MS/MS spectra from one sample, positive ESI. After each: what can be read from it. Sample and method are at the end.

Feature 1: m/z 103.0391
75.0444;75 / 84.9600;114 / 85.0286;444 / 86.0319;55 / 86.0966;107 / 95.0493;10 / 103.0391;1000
Mass differences fit H2O to 85.0286, CO to 75.0444. Fragments with one fitting formula: 85.0286 C4H5O2+, 75.0444 C3H7O2+. No formula scored well. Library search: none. Elutes at 363 s.

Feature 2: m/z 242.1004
81.0337;43 C5H5O+ / 83.0496;20 C5H7O+ / 84.0448;20 C4H6NO+ / 90.9478;22 / 95.0495;19 C6H7O+ / 98.0602;24 C5H8NO+ / 111.0444;45 C6H7O2+ / 112.0370;84 C3H7NNaO2+ / 116.0705;19 C5H10NO2+ / 129.1026;41 / 136.0759;23 C8H10NO+ / 142.0862;19 C7H12NO2+ / 149.9616;21 / 152.0715;38 C8H10NO2+ (loss of CH7NaO3) / 153.0523;58 C6H10NaO3+ (loss of C3H7NO2) / 196.0610;25 / 196.0976;23 / 214.1073;19 / 219.9673;22 / 224.0916;110 / 224.1281;47 / 242.1008;1000 C9H17NNaO5+ (precursor)
The ion is C9H17NNaO5+. A better scan would help confirm this. Elutes at 410 s.

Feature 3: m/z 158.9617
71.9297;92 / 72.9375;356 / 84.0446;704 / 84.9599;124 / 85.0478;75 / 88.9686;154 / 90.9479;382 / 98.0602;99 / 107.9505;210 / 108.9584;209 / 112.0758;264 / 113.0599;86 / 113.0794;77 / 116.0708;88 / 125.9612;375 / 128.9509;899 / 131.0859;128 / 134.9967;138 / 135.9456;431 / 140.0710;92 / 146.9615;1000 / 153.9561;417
Likely inorganic or metal-containing ion. Elutes at 413 s.

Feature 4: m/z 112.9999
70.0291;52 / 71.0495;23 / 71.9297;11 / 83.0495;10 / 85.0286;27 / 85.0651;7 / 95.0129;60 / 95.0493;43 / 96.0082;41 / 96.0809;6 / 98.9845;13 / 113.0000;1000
Best ion formula, uncertain: CH6O4P+. Elutes at 349 s.

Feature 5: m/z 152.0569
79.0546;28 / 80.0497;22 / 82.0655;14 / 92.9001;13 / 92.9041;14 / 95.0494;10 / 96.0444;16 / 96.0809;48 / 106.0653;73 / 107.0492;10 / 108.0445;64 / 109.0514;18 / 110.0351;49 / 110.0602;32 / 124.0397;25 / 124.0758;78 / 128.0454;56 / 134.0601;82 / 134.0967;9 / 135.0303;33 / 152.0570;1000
The ion is C5H6N5O+. Elutes at 379 s.

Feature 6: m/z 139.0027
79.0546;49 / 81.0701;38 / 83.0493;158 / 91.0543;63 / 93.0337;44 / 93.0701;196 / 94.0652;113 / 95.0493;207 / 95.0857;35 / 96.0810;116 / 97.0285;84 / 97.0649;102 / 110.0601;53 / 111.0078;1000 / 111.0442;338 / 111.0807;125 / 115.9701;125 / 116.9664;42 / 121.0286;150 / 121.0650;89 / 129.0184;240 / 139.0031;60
The ion is C6H3O4+. Elutes at 340 s.

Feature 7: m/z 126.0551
70.0655;32 C4H8N+ (loss of C2O2) / 71.0495;82 C4H7O+ (loss of C2HNO) / 80.0498;146 C5H6N+ (loss of CH2O2) / 81.0338;159 C5H5O+ (loss of CH3NO) / 82.0653;14 / 83.0493;11 / 84.0446;89 C4H6NO+ (loss of C2H2O) / 84.0811;25 / 84.9599;477 / 85.0286;18 / 97.0284;11 / 98.0602;103 C5H8NO+ (loss of CO) / 98.0966;11 / 99.0442;137 C5H7O2+ (loss of HCN) / 102.9704;218 / 108.0445;470 C6H6NO+ (loss of H2O) / 109.0286;212 C6H5O2+ (loss of NH3) / 120.9810;230 / 126.0552;1000 C6H8NO2+ (precursor)
C6H8NO2+; most likely C6H7NO2 as [M+H]+. No structure assigned. Elutes at 380 s.
Ranked candidates for C6H7NO2 [M+H]+: 4-Aminocatechol, Nc1ccc(O)c(O)c1: 0.09 | aminohydroquinone, Nc1cc(O)ccc1O: 0.05 | not listed: 0.86

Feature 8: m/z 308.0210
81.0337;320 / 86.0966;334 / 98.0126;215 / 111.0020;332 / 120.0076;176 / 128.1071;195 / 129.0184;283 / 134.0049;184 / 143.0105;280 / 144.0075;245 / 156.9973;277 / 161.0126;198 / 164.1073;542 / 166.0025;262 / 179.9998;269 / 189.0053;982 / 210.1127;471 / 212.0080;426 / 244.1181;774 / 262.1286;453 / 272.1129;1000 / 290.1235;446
Fragments with one fitting formula: 86.0966 C5H12N+, 81.0337 C5H5O+. Possible markers: 86.0966 (leucine or isoleucine immonium). No formula scored well. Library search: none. Elutes at 322 s.

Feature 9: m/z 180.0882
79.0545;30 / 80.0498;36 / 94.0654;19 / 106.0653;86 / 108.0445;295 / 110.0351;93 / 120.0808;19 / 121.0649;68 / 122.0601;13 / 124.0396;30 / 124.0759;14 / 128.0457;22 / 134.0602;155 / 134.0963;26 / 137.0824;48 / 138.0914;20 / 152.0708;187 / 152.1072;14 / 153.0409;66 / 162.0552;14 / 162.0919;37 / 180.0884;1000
C7H10N5O+; most likely C7H9N5O as [M+H]+. No structure assigned. Elutes at 337 s.

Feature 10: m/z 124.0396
79.0546;16 / 80.0498;78 C5H6N+ (loss of CO2) / 81.0532;8 / 81.0577;8 / 81.0702;15 / 82.0654;21 / 94.0289;9 C5H4NO+ (loss of CH2O) / 96.0445;129 C5H6NO+ (loss of CO) / 96.0809;57 / 106.0652;14 / 109.0523;9 / 112.0395;76 / 124.0395;1000 C6H6NO2+ (precursor)
Best ion formula, uncertain: C6H6NO2+. Possibly formed in the source. Elutes at 362 s.

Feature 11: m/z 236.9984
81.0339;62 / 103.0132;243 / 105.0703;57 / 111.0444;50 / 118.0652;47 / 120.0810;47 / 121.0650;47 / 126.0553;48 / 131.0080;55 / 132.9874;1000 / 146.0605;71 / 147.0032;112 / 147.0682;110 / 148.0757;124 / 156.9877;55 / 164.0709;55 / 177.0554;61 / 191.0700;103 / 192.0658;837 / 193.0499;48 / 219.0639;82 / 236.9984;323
No formula scored well. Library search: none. Elutes at 388 s.

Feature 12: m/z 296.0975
84.0446;367 C4H6NO+ / 85.0286;173 C4H5O2+ / 98.0603;160 C5H8NO+ / 102.0551;339 C4H8NO2+ / 126.0552;393 C6H8NO2+ / 130.0501;387 C5H8NO3+ / 136.0620;316 / 142.9800;141 / 144.0658;107 C6H10NO3+ / 148.0606;1000 C5H10NO4+ / 168.0659;104 C8H10NO3+ / 172.0607;146 C7H10NO4+ / 186.0762;146 C8H12NO4+ / 190.0713;320 C7H12NO5+ / 196.0605;132 C9H10NO4+ / 206.9960;276 / 214.0171;186 / 214.0715;157 C9H12NO5+ (loss of CH6O4) / 232.0819;169 C9H14NO6+ (loss of CH2O2 + H2O) / 250.0923;774 C9H16NO7+ (loss of CH2O2) / 260.0225;355 / 296.0971;733 C10H18NO9+ (precursor)
C10H18NO9+; most likely C10H17NO9 as [M+H]+. No structure assigned. Likely class: Carboxylic acids and derivatives. Elutes at 325 s.
Ranked candidates for C10H17NO9 [M+H]+: O=C(O)CCC(NCC(O)C(O)C(O)C(=O)O)C(=O)O (in silico): 0.17 | not listed: 0.83

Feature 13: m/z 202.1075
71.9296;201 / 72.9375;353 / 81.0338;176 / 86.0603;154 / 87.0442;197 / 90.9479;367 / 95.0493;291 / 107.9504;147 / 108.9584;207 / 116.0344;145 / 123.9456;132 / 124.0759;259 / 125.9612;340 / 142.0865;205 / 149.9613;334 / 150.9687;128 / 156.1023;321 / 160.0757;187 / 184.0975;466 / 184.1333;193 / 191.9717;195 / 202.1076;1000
Best ion formula, uncertain: C9H16NO4+. Elutes at 373 s.

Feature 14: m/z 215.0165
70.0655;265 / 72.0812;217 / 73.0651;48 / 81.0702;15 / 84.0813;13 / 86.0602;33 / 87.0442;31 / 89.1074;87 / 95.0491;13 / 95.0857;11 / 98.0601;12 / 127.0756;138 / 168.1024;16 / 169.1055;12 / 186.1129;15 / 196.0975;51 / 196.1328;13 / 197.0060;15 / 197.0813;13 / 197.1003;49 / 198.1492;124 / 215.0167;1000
Fragments with one fitting formula: 87.0442 C4H7O2+. No formula scored well. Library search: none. Elutes at 341 s.

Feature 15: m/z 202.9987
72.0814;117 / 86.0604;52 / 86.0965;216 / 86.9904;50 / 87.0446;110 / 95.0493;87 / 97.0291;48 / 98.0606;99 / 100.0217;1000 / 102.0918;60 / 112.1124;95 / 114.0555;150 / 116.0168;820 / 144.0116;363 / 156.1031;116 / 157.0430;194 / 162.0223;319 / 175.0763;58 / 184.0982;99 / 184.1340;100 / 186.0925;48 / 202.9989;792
No formula scored well. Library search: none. Elutes at 325 s.

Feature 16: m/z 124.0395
79.0543;13 / 80.0498;69 C5H6N+ (loss of CO2) / 81.0531;9 / 81.0576;10 / 81.0702;8 / 82.0653;24 / 94.0288;9 C5H4NO+ (loss of CH2O) / 96.0445;123 C5H6NO+ (loss of CO) / 96.0809;54 / 97.0284;9 C5H5O2+ (loss of HCN) / 106.0651;9 / 109.0523;13 / 112.0394;80 / 118.9632;8 / 124.0395;1000 C6H6NO2+ (precursor)
C6H6NO2+; most likely C6H5NO2 as [M+H]+. No structure assigned. Elutes at 384 s.

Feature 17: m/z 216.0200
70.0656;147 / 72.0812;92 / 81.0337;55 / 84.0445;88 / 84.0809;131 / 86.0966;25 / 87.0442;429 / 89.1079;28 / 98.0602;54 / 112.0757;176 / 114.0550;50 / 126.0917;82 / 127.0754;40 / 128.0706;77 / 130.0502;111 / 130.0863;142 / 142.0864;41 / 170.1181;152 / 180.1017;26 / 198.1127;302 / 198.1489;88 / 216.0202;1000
No formula scored well. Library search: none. Elutes at 323 s.

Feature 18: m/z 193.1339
72.0811;186 C4H10N+ / 95.0492;41 C6H7O+ (loss of C5H10N2) / 105.0337;1000 C7H5O+ (loss of C4H12N2) / 122.0603;23 / 134.0602;73 C8H8NO+ (loss of C3H9N) / 148.0760;41 C9H10NO+ (loss of C2H7N) / 165.0551;24 / 176.1073;742 C11H14NO+ (loss of NH3) / 193.1340;156 C11H17N2O+ (precursor)
Tentatively Aminobutyl benzamide, NCCCCNC(=O)c1ccccc1 (C11H16N2O, [M+H]+). Likely class: Benzene and substituted derivatives. Elutes at 353 s.
Ranked candidates for C11H16N2O [M+H]+: Aminobutyl benzamide, NCCCCNC(=O)c1ccccc1: 0.68 | not listed: 0.32

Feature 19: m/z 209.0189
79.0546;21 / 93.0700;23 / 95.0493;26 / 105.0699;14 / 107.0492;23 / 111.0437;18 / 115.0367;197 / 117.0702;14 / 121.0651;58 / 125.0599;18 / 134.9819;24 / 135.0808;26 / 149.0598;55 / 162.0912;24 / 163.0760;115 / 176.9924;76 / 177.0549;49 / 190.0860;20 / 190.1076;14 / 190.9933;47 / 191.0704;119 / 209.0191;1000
The ion is C4H11NaO6P+. A better scan would help confirm this. Elutes at 325 s.

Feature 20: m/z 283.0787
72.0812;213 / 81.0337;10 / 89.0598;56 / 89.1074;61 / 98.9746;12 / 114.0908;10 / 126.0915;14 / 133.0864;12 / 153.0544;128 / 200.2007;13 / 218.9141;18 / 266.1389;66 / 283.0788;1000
Best ion formula, uncertain: C11H16NaO7+. This spectrum alone may not be enough to confirm it. Elutes at 401 s.

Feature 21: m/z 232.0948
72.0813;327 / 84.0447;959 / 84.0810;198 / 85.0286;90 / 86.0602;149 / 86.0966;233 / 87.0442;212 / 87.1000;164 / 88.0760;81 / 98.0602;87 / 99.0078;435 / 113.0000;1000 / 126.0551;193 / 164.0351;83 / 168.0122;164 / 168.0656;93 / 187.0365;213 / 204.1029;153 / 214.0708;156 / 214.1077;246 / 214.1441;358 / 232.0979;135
Mass differences fit C2H7N to 187.0365. Fragments with one fitting formula: 126.0551 C6H8NO2+, 99.0078 C4H3O3+, 98.0602 C5H8NO+, 88.0760 C4H10NO+, 87.0442 C4H7O2+, 86.0966 C5H12N+, 86.0602 C4H8NO+, 85.0286 C4H5O2+, 84.0810 C5H10N+, 84.0447 C4H6NO+, 72.0813 C4H10N+. Possible markers: 86.0966 (leucine or isoleucine immonium), 84.0810 (lysine or pipecolate immonium), 84.0447 (glutamate or glutamine fragment). No formula scored well. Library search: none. Elutes at 324 s.

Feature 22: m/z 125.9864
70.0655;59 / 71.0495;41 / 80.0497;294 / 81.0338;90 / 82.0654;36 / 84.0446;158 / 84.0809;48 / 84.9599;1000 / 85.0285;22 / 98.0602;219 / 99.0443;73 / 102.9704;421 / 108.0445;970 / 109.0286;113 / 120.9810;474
Probably not a sample metabolite as such: calcium adduct ion, CaC3H4NO2+. Elutes at 383 s.

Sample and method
Source: Solanum lycopersicum
Acquired on: Q Exactive
Study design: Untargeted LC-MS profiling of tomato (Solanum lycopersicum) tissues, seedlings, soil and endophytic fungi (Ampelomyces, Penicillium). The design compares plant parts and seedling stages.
Material: Mesocarp
Extract: methanol-water (1:1)
Method: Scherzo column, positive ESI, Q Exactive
Study: Tomato Endophyte Positive Mode
